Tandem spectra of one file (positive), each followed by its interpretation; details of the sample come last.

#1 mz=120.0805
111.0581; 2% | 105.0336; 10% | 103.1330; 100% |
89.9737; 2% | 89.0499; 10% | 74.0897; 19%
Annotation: Best ion formula, uncertain: C8H10N+. This scan alone may not settle the call. Much of the strong signal is not assigned to this ion. Retention 499 s.

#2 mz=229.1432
211.1338; 100% [C12H19O3+ loss of H2O] | 199.1597; 3% | 197.0493; 4% |
193.1135; 11% | 185.0658; 3% | 183.0746; 2% |
147.0430; 45% | 141.1813; 4% | 129.0743; 37% |
111.0838; 7%
Annotation: Best ion formula, uncertain: C12H21O4+. This scan alone may not settle the call. Confidence 0.90. Retention 499 s.

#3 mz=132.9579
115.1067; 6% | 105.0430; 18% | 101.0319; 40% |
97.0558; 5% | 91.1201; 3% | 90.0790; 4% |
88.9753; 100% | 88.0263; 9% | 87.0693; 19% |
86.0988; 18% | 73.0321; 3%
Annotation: Reads as inorganic or metal-containing ion. This scan alone may not settle the call. Confidence 0.71. Retention 499 s.

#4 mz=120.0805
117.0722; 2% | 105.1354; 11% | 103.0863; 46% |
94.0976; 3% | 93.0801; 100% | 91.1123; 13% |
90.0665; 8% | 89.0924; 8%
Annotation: Best ion formula, uncertain: C8H10N+. This scan alone may not settle the call. Much of the strong signal is not assigned to this ion. Retention 500 s.

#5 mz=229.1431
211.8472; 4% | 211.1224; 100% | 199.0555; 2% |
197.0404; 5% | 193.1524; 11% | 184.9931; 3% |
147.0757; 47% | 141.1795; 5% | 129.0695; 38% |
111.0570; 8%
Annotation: Best ion formula, uncertain: C12H21O4+. This scan alone may not settle the call. Much of the strong signal is not assigned to this ion. Retention 500 s.

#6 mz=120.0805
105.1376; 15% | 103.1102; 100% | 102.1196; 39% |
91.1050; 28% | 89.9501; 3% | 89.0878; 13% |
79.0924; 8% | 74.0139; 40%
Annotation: Best ion formula, uncertain: C8H10N+. This scan alone may not settle the call. Much of the strong signal is not assigned to this ion. Retention 501 s.

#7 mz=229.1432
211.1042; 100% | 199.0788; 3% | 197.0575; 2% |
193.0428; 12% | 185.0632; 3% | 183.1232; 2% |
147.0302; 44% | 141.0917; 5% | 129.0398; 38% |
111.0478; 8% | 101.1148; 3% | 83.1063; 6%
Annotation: Best ion formula, uncertain: C12H21O4+. This scan alone may not settle the call. Much of the strong signal is not assigned to this ion. Retention 501 s.

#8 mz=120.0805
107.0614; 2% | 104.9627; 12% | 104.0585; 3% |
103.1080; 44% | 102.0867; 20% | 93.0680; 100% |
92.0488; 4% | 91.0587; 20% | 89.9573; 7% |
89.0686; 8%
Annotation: Best ion formula, uncertain: C8H10N+. This scan alone may not settle the call. Much of the strong signal is not assigned to this ion. Retention 502 s.

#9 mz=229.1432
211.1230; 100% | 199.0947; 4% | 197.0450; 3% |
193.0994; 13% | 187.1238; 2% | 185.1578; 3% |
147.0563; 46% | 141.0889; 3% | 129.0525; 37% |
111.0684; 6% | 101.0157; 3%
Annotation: Ion formula C12H21O4+; adduct and structure open. This scan alone may not settle the call. Much of the strong signal is not assigned to this ion. Retention 502 s.

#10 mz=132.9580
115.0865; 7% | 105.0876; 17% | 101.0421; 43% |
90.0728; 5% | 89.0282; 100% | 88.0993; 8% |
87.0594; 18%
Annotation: Reads as inorganic or metal-containing ion. This scan alone may not settle the call. Confidence 0.55. Retention 502 s.

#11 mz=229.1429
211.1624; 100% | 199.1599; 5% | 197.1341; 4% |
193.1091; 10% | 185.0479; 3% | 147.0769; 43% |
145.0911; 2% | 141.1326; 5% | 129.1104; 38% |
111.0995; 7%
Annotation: Best ion formula, uncertain: C12H21O4+. This scan alone may not settle the call. Much of the strong signal is not assigned to this ion. Retention 503 s.

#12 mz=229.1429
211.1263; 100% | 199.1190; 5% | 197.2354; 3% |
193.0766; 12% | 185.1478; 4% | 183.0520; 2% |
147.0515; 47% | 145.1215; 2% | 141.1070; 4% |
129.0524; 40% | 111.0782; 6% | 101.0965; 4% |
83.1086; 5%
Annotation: Best ion formula, uncertain: C12H21O4+. This scan alone may not settle the call. Much of the strong signal is not assigned to this ion. Retention 504 s.

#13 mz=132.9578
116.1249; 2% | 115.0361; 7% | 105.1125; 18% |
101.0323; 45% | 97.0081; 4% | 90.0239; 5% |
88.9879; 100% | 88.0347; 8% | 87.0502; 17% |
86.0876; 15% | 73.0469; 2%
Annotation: Reads as inorganic or metal-containing ion. This scan alone may not settle the call. Confidence 0.69. Retention 504 s.

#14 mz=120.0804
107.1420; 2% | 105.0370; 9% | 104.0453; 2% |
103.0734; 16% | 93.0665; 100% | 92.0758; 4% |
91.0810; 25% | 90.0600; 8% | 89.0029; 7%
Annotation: Best ion formula, uncertain: C8H10N+. This scan alone may not settle the call. Much of the strong signal is not assigned to this ion. Retention 504 s.

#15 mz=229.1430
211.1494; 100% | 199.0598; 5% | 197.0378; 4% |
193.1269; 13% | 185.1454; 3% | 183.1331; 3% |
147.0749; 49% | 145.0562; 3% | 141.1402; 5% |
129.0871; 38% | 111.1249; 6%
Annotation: Best ion formula, uncertain: C12H21O4+. This scan alone may not settle the call. Much of the strong signal is not assigned to this ion. Retention 505 s.

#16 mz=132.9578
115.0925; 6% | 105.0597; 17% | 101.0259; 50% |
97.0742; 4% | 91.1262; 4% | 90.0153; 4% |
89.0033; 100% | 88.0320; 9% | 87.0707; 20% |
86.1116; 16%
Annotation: Reads as inorganic or metal-containing ion. This scan alone may not settle the call. Confidence 0.65. Retention 505 s.

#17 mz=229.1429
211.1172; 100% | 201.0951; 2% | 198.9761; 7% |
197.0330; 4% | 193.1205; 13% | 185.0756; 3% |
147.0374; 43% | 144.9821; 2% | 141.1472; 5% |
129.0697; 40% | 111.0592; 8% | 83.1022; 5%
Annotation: Best ion formula, uncertain: C12H21O4+. This scan alone may not settle the call. Much of the strong signal is not assigned to this ion. Retention 506 s.

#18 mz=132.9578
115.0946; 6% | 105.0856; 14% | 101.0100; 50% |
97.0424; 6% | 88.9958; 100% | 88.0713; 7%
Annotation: Reads as inorganic or metal-containing ion. This scan alone may not settle the call. Confidence 0.67. Retention 506 s.

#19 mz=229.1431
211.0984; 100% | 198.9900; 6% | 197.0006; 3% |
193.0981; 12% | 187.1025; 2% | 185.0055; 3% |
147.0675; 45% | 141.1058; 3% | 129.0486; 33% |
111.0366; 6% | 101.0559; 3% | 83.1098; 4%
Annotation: Ion formula C12H21O4+; adduct and structure open. This scan alone may not settle the call. Much of the strong signal is not assigned to this ion. Retention 507 s.

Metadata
Organism or sample type: Homo sapiens
MS platform: LTQ Orbitrap Velos (Thermo Scientific)
Study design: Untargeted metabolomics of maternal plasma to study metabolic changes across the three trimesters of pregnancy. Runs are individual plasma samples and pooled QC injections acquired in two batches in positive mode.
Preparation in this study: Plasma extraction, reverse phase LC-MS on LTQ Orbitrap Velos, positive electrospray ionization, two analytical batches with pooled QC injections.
Material: maternal plasma
Dataset: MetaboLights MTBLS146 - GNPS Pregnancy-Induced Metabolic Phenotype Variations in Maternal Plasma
Keywords: Homo sapiens
Repository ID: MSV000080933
